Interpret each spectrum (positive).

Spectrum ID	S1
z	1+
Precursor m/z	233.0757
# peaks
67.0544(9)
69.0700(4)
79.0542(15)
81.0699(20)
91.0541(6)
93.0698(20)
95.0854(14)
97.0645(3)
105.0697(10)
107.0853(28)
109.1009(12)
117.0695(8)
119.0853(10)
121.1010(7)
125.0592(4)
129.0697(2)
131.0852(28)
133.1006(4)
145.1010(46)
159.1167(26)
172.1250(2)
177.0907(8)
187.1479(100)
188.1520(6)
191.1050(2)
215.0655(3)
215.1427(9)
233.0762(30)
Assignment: By mass alone: 145.1010 C11H13+, 131.0852 C10H11+, 119.0853 C9H11+, 117.0695 C9H9+, 107.0853 C8H11+, 105.0697 C8H9+, 93.0698 C7H9+, 91.0541 C7H7+, 81.0699 C6H9+, 79.0542 C6H7+, 67.0544 C5H7+. No confident formula. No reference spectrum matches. tR 3.3 min.

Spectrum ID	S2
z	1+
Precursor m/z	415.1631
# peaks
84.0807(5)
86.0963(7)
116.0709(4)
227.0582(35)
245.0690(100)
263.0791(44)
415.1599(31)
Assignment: By mass alone: 86.0963 C5H12N+, 84.0807 C5H10N+. Candidate ion formulas, none certain: C17H27N4O6S+ (score 0.11, explains 100%). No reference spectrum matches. tR 3.3 min.

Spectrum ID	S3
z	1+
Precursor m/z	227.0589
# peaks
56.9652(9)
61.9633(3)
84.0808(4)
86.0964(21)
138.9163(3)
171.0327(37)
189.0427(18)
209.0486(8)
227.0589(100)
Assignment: Reads as metal adduct ion. This scan alone may not settle the call. Estimated probability 0.95. tR 3.3 min.

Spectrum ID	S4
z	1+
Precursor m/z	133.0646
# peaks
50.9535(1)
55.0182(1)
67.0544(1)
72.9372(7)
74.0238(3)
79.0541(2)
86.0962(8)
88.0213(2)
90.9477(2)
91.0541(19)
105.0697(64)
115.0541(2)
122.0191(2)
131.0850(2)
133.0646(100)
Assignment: Losses from the precursor: CO to 105.0697, C2H2O to 91.0541. By mass alone: 105.0697 C8H9+, 91.0541 C7H7+, 86.0962 C5H12N+. No confident formula. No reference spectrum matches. tR 3.3 min.

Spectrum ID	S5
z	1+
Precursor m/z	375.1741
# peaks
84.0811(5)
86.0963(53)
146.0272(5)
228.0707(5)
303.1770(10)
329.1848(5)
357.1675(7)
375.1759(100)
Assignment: By mass alone: 86.0963 C5H12N+, 84.0811 C5H10N+. Candidate ion formulas, none certain: C20H27N2O3S+ (score 0.18, explains 88%). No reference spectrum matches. tR 3.3 min.

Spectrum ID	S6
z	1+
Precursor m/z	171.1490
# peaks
55.0547(16) (C4H7+)
60.0719(3)
72.0445(60) (C3H6NO+ loss of C6H13N)
72.9379(4)
79.0411(4)
79.0546(4)
83.0855(19) (C6H11+ loss of C3H8N2O)
86.0962(4) (C5H12N+ loss of C4H7NO)
88.9526(5)
89.0709(94) (C3H9N2O+ loss of C6H10)
89.9398(6)
92.0495(4) (C6H6N+ loss of C3H13NO)
93.0576(4)
93.0699(5) (C7H9+ loss of C2H10N2O)
95.0991(4)
97.0081(5)
97.1014(5) (C7H13+ loss of C2H6N2O)
107.9501(18)
110.9517(4)
125.9611(8)
129.0697(8)
130.0085(4)
130.9663(31)
143.0857(7)
143.9409(4)
148.9770(70)
156.0930(8)
171.1489(100) (precursor)
Assignment: Tentatively 3-Cyclohexyl-1,1-dimethylurea, CN(C)C(=O)NC1CCCCC1 (C9H18N2O, [M+H]+). Estimated probability 0.58. tR 3.3 min.
Ranked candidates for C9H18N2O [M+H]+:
  3-Cyclohexyl-1,1-dimethylurea, CN(C)C(=O)NC1CCCCC1 0.58
  other 0.42

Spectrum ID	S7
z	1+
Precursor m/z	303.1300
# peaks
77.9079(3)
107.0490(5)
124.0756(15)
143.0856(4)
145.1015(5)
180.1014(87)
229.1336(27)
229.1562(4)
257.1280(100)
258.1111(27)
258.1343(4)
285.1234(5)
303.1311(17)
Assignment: By mass alone: 145.1015 C11H13+, 124.0756 C7H10NO+. No confident formula. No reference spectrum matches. tR 3.3 min.

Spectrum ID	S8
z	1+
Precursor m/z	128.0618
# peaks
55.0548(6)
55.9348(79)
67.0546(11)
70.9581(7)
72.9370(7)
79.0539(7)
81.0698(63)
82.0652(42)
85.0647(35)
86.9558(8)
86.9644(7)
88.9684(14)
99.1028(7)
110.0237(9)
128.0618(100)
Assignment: By mass alone: 67.0546 C5H7+. No confident formula. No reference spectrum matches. tR 3.3 min.

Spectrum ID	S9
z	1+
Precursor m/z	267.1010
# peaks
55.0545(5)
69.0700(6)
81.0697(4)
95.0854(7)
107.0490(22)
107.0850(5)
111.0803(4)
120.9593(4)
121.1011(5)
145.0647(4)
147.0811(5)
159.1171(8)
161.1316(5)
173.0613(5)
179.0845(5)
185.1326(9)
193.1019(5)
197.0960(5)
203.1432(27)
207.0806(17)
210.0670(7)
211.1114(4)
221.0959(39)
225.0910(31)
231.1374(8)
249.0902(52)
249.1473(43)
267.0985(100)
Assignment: Losses from the precursor: H2O to 249.0902, C2H2O to 225.0910, CH2O2 to 221.0959, C2H4O2 to 207.0806. By mass alone: 159.1171 C12H15+, 121.1011 C9H13+, 111.0803 C7H11O+, 107.0490 C7H7O+, 95.0854 C7H11+, 81.0697 C6H9+, 69.0700 C5H9+, 55.0545 C4H7+. No confident formula. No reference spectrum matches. tR 3.4 min.

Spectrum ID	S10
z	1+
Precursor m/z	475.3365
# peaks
71.0856(4)
81.0699(4) (C6H9+)
82.0650(3)
84.0807(53) (C5H10N+)
99.0801(3)
101.9681(3)
109.1010(5) (C8H13+)
119.0858(4) (C9H11+)
128.0705(25) (C6H10NO2+)
130.0860(38) (C6H12NO2+)
139.1115(7) (C9H15O+)
147.1132(15) (C6H15N2O2+)
151.0753(5) (C9H11O2+)
151.1122(4) (C10H15O+)
155.1074(5)
165.1271(4)
173.1167(5) (C9H17O3+)
189.1234(17) (C8H17N2O3+)
189.8452(3)
191.1049(4)
211.1323(13) (C12H19O3+)
262.1796(4)
271.2014(32) (C14H27N2O3+)
275.2013(7)
293.2104(100)
311.2206(48) (C18H31O4+)
343.2229(17) (C17H31N2O5+)
475.3366(4) (precursor)
Assignment: Tentative composition C24H47N2O7+. Estimated probability 0.59. tR 3.4 min.

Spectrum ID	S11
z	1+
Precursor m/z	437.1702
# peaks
72.0809(81) (C4H10N+)
84.0811(6) (C5H10N+)
108.1036(5)
284.9067(7)
296.2335(6)
348.0858(6) (C20H14NO5+ loss of C4H11NO)
378.0971(100) (C21H16NO6+ loss of C3H9N)
420.1429(82) (C24H22NO6+ loss of NH3)
437.1701(29) (precursor)
Assignment: Tentative composition C24H25N2O6+. Estimated probability 0.82. tR 3.4 min.

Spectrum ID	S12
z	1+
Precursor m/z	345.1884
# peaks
107.0023(1)
273.1666(53) (C12H26NaO5+ loss of C3H4O2)
274.1690(3)
287.1668(1)
345.1873(100) (precursor)
Assignment: C15H30NaO7+; most likely C15H30O7 as [M+Na]+. No structure assigned. This scan alone may not settle the call. Estimated probability 0.87. tR 3.5 min.
Ranked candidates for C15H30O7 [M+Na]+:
  CC(O)COC(C)COC(C)COC(C)COCCC(=O)O 0.18
  CC(O)COC(C)COC(C)COC(C)COC(C)C(=O)O (in silico) 0.10
  CCCCOCCOCCOCCOCCOCCC(=O)O 0.06
  other 0.66

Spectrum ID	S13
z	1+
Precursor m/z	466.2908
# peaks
84.0803(5) (C5H10N+)
95.0604(6) (C5H7N2+)
110.0709(93) (C5H8N3+)
142.9130(7)
156.0769(91) (C6H10N3O2+)
188.0688(6)
428.4790(6)
466.2911(100) (precursor)
Assignment: Tentative composition C24H40N3O6+. Class: Carboxylic acids and derivatives. Estimated probability 0.64. tR 3.5 min.

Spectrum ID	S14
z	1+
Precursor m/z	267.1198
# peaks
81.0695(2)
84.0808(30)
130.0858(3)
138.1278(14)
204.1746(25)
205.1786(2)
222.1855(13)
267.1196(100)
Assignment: By mass alone: 84.0808 C5H10N+, 81.0695 C6H9+. No confident formula. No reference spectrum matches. tR 3.5 min.

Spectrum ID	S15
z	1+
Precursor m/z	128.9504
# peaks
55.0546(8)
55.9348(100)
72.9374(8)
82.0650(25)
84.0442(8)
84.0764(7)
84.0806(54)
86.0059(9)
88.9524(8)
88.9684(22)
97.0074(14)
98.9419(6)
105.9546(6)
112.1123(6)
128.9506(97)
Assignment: Reads as inorganic or metal-containing ion. Estimated probability 0.80. tR 3.5 min.

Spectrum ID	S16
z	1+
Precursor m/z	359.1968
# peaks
81.0700(3)
83.0856(3)
84.0807(5) (C5H10N+)
130.0651(5) (C9H8N+)
144.0805(5) (C10H10N+)
168.0806(6) (C12H10N+)
180.0806(13) (C13H10N+)
182.0590(3)
188.0704(5) (C11H10NO2+)
196.0760(5) (C13H10NO+)
280.1700(3)
286.1800(14) (C18H24NO2+ loss of C2H3NO2)
287.1789(5)
296.1640(12) (C19H22NO2+ loss of CH5NO2)
298.1811(5) (C19H24NO2+ loss of CH3NO2)
306.1490(4) (C20H20NO2+ loss of 2 H2O + NH3)
324.1590(30) (C20H22NO3+ loss of H2O + NH3)
325.1581(3)
342.1695(100) (C20H24NO4+ loss of NH3)
342.2086(5)
343.1717(5)
359.1958(19) (precursor)
Assignment: C20H27N2O4+; most likely C20H26N2O4 as [M+H]+. No structure assigned. Estimated probability 0.88. tR 3.5 min.
Ranked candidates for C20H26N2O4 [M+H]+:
  O=C(O)CCCCCCCC1NC(C(=O)O)Cc2c1[nH]c1ccccc21 (in silico) 0.17
  other 0.83

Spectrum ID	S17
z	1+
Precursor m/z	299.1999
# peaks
69.0702(11) (C5H9+)
107.0489(100) (C7H7O+)
109.1016(10) (C8H13+)
117.9315(8)
122.8506(10)
145.1006(10) (C11H13+)
199.1449(10)
228.1828(12)
239.0702(12)
253.0845(13)
253.1951(38) (C19H25+ loss of CH2O2)
265.8343(11)
284.0049(11)
Assignment: Ion formula C20H27O2+; adduct and structure open. This scan alone may not settle the call. Estimated probability 0.95. tR 3.5 min.

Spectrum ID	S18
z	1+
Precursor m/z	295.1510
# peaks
67.0544(36) (C5H7+)
69.0700(25) (C5H9+)
79.0542(14) (C6H7+)
81.0698(58) (C6H9+)
83.0856(15) (C6H11+)
91.0542(25) (C7H7+)
93.0697(44) (C7H9+)
95.0855(31) (C7H11+)
97.0645(9) (C6H9O+)
97.1010(12) (C7H13+)
107.0854(41) (C8H11+)
109.1011(23) (C8H13+)
119.0855(9) (C9H11+)
121.1010(47) (C9H13+)
123.0801(11) (C8H11O+)
125.0960(9) (C8H13O+)
131.0854(9) (C10H11+)
133.1006(15) (C10H13+)
135.1165(31) (C10H15+)
137.0959(9) (C9H13O+)
145.1014(10) (C11H13+)
149.1326(9) (C11H17+)
151.1112(26) (C10H15O+)
152.1145(12)
259.2039(13)
276.2023(10)
277.2144(29)
295.1503(100) (precursor)
Assignment: Tentative composition C14H24NaO5+. Estimated probability 0.52. tR 3.6 min.

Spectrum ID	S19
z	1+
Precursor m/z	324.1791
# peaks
51.0225(3) (C4H3+)
81.0699(4) (C6H9+)
107.0855(4) (C8H11+)
111.0806(4) (C7H11O+)
122.0850(4)
210.1128(18) (C11H16NO3+)
324.1805(100) (precursor)
Assignment: Tentative composition C17H26NO5+. This scan alone may not settle the call. Estimated probability 0.68. tR 3.6 min.

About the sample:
Species: Mus musculus
Acquired on: Q Exactive
Preparation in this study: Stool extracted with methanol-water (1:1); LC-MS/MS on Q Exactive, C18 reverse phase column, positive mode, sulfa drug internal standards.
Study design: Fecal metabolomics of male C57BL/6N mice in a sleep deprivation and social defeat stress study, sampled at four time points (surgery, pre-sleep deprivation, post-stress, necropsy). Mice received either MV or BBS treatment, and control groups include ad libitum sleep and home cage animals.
Sample metadata: treatment: BBS (control); sleep: ad libitum; time: surgery; method: C18 reverse phase, positive mode, Q Exactive; strain: C57BL/6N; latitude and longitude as deposited: 42.06 N, 87.67 W; material: stool; extract: methanol-water (1:1)
Study: ONR Primary - Stool
MassIVE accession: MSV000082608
